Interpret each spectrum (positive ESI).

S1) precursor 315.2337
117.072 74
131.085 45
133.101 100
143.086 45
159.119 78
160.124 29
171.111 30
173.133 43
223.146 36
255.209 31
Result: Ion formula C21H31O2+; adduct and structure open. This scan alone may not settle the call. Some main peaks are unassigned, so the spectrum may be mixed. RT 687 s.

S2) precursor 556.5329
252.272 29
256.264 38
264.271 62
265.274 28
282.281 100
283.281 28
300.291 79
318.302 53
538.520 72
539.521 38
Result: Losses from the precursor: H2O to 538.520. Tentative composition C34H70NO4+. This spectrum alone may not be enough to confirm it. RT 821 s.

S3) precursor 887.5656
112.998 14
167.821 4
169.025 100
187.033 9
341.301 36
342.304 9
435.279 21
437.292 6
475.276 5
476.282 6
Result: Tentative composition C47H84O13P+. This scan alone may not settle the call. RT 680 s.

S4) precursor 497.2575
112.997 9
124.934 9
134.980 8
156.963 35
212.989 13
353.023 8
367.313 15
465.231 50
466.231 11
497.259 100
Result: Losses from the precursor: CH4O to 465.231. RT 694 s.

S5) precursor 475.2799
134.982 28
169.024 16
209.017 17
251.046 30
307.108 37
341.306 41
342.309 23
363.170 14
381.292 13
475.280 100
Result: [M+Na]+ of C22H45O7P; a weak lead is CCCCCCCCCCCCCCCCCC(=O)OCC(O)COP(=O)(O)OC or something close to it. RT 704 s.

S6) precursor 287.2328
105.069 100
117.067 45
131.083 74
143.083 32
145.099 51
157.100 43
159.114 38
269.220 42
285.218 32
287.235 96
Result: Not annotated. RT 671 s.

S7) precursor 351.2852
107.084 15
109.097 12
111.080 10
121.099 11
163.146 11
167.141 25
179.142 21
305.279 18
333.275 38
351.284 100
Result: Losses from the precursor: H2O to 333.275, CH2O2 to 305.279. Formula candidates: C20H40NaO3+ (87% of fragment height). RT 729 s.

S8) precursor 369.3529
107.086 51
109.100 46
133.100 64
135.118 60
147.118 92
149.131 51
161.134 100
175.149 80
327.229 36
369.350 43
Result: Ion formula C27H45+; adduct and structure open. This scan alone may not settle the call. RT 816 s.

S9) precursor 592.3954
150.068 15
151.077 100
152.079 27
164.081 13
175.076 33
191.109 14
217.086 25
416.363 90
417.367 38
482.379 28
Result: Losses from the precursor: C6H8O6 to 416.363. RT 743 s.

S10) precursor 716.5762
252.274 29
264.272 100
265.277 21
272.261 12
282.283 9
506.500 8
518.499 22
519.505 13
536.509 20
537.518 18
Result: Tentative composition C44H78NO6+. This scan alone may not settle the call. Some main peaks are unassigned, so the spectrum may be mixed. RT 779 s.

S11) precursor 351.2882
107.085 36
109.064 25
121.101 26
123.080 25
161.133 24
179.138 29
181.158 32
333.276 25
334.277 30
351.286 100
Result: Ion formula C22H39O3+; adduct and structure open. RT 731 s.

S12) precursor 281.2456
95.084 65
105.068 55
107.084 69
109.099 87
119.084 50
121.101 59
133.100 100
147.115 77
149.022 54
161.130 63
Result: Ion formula C18H33O2+; adduct and structure open. This scan alone may not settle the call. Some main peaks are unassigned, so the spectrum may be mixed. RT 675 s.

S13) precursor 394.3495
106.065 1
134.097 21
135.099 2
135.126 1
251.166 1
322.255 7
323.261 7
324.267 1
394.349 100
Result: [M+H]+ of C28H43N; best candidate, uncertain: DODPA, CC(C)(C)CC(C)(C)c1ccc(Nc2ccc(C(C)(C)CC(C)(C)C)cc2)cc1. Class: Benzene and substituted derivatives. RT 819 s.
Candidates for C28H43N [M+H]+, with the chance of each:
- DODPA, CC(C)(C)CC(C)(C)c1ccc(Nc2ccc(C(C)(C)CC(C)(C)C)cc2)cc1 (0.57)
- CCCCCC(C)(C)c1ccc(Nc2ccc(C(C)(C)CCCCC)cc2)cc1 (0.12)
- CCC(C)(C)C(C)(C)c1ccc(Nc2ccc(C(C)(C)C(C)(C)CC)cc2)cc1 (0.04)
- none of these (0.27)

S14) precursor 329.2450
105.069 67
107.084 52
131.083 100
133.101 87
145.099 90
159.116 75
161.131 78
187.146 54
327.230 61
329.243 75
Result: Small ions: 159.116 C12H15+, 133.101 C10H13+, 105.069 C8H9+. Formula candidates: C20H34NaO2+ (79% of fragment height). RT 669 s.

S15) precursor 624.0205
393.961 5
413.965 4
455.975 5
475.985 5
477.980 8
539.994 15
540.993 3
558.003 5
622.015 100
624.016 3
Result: Reads as inorganic or metal-containing ion. RT 875 s.

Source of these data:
Species: Homo sapiens
MS platform: maXis
Material: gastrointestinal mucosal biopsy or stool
Method: aqueous extract, maXis
Data set: Human dataset
MassIVE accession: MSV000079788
